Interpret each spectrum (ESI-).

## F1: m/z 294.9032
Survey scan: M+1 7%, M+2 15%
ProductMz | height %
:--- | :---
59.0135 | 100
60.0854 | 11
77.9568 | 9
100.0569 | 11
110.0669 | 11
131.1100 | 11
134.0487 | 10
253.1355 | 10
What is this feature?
Reads as salt cluster ion (C4H6O8ClK2-). This scan alone may not settle the call. Eluted at 15.1 min. CE 35.

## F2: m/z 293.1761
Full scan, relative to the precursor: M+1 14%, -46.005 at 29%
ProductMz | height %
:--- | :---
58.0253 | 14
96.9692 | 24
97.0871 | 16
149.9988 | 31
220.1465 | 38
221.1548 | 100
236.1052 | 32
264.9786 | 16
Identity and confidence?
Composition C17H25O4-; not identified further. This scan alone may not settle the call. Eluted at 15.1 min. CE 35.
Annotated peaks: 236.1052: C13H16O4-•; 221.1548: C14H21O2-; 220.1465: C14H20O2-•

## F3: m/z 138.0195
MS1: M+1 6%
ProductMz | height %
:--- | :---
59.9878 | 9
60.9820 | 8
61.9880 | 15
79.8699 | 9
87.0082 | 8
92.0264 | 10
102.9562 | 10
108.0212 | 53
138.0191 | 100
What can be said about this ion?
Composition C6H4NO3-; not identified further. Eluted at 15.1 min. CE 35.

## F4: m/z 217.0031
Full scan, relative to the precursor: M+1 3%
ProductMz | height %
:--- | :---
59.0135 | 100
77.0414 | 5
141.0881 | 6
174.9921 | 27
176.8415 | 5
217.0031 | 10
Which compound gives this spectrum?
Precursor loses C2H2O to 174.9921. Formula candidates: C4H11O6P2-, score 0.23. Eluted at 15.1 min. CE 35.

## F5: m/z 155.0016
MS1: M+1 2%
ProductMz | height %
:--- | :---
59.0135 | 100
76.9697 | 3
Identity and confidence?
Best ion formula, uncertain: C3H7O5S-. This spectrum alone may not be enough to confirm it. Eluted at 15.1 min. CE 35.
Annotated peaks: 59.0135: C2H3O2-
Candidates for C3H8O5S [M-H]-, with the chance of each: LLQ, O=S(=O)(O)CC(O)CO 45%; 2,2-dihydroxypropane-1-sulfonic acid, CC(O)(O)CS(=O)(=O)O 3%; other 52%

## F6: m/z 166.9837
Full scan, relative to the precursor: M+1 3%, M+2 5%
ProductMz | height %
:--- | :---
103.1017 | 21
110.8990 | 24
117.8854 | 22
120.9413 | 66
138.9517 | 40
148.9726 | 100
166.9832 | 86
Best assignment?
Reads as inorganic or metal-containing ion. This scan alone may not settle the call. Eluted at 15.1 min. CE 35.

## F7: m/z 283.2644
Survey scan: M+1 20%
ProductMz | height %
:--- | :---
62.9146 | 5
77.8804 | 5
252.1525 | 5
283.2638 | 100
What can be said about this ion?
Best ion formula, uncertain: C18H35O2-. Eluted at 15.1 min. CE 35.

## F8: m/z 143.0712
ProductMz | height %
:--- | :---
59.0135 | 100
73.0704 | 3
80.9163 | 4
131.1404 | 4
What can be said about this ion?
Likely formula C7H12O3 ([M-H]-, ion C7H11O3-). The spectrum may be mixed. Eluted at 15.1 min. CE 35.
Annotated peaks: 59.0135: C2H3O2-

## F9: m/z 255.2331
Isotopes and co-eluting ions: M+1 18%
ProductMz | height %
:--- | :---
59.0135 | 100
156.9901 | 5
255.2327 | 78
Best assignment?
Likely formula C16H32O2 ([M-H]-, ion C16H31O2-). Eluted at 15.1 min. CE 35.
Annotated peaks: 255.2327: C16H31O2- (precursor); 59.0135: C2H3O2-
Candidates for C16H32O2 [M-H]-, with the chance of each: Tetradecyl acetate, CCCCCCCCCCCCCCOC(C)=O 25%; tetradecan-2-yl acetate, CCCCCCCCCCCCC(C)OC(C)=O 4%; tetradecan-6-yl acetate, CCCCCCCCC(CCCCC)OC(C)=O 3%; other 68%

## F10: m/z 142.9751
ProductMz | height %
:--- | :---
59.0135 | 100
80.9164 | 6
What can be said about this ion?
Best ion formula, uncertain: C2H4ClO5-. This ion alone may not settle the call. The spectrum may be mixed. Eluted at 15.1 min. CE 35.

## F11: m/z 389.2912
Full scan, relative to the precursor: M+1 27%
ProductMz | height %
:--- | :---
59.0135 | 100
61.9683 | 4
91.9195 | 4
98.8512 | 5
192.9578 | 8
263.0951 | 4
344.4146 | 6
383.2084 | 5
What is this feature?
Best ion formula, uncertain: C21H41O6-. Eluted at 15.1 min. CE 35.
Annotated peaks: 59.0135: C2H3O2-

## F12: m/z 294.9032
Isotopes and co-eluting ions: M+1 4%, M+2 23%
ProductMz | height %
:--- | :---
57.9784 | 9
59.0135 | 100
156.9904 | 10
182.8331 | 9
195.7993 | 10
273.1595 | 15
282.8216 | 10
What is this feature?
Reads as salt cluster ion (C4H6O8ClK2-). This scan alone may not settle the call. Eluted at 15.2 min. CE 35.

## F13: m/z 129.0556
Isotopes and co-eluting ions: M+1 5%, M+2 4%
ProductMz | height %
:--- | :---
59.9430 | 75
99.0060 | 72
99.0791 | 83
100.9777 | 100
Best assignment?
Best ion formula, uncertain: C6H9O3-. This scan alone may not settle the call. Much of the strong signal is not assigned to this ion. Eluted at 15.2 min. CE 35.

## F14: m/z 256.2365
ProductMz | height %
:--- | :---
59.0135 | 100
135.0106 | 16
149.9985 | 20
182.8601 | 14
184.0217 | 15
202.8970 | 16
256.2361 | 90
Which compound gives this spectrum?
Composition C16H31O2-; not identified further. What was isolated is the M+1 isotope of that ion. Eluted at 15.2 min. CE 35.

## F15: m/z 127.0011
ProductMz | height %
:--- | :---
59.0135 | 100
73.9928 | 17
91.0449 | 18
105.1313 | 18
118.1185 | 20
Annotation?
Likely formula C3H6O4 ([M+Na-2H]-, ion C3H4NaO4-). This ion alone may not settle the call. Eluted at 15.2 min. CE 35.
Annotated peaks: 59.0135: C2H3O2-

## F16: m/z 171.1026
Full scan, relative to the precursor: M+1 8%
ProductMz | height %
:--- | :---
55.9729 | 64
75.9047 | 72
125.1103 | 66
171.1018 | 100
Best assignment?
Best ion formula, uncertain: C9H15O3-. Much of the strong signal is not assigned to this ion. Eluted at 15.2 min. CE 35.

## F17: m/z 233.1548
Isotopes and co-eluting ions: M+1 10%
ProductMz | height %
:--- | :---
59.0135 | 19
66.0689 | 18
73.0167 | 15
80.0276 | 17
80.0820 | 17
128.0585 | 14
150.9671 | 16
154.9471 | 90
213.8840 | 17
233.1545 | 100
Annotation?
Best ion formula, uncertain: C15H21O2-. This scan alone may not settle the call. Much of the strong signal is not assigned to this ion. Eluted at 15.2 min. CE 35.

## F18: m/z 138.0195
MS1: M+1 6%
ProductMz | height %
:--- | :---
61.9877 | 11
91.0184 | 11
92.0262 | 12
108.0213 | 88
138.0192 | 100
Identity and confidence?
Composition C6H4NO3-; not identified further. Eluted at 15.2 min. CE 35.

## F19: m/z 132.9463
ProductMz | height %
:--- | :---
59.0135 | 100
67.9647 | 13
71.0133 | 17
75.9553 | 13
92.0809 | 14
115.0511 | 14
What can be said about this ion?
Unknown. Eluted at 15.2 min. CE 35.

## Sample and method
Sample origin: Vibrio cholerae
Mass spectrometer: Thermo Fusion Orbitrap
Sample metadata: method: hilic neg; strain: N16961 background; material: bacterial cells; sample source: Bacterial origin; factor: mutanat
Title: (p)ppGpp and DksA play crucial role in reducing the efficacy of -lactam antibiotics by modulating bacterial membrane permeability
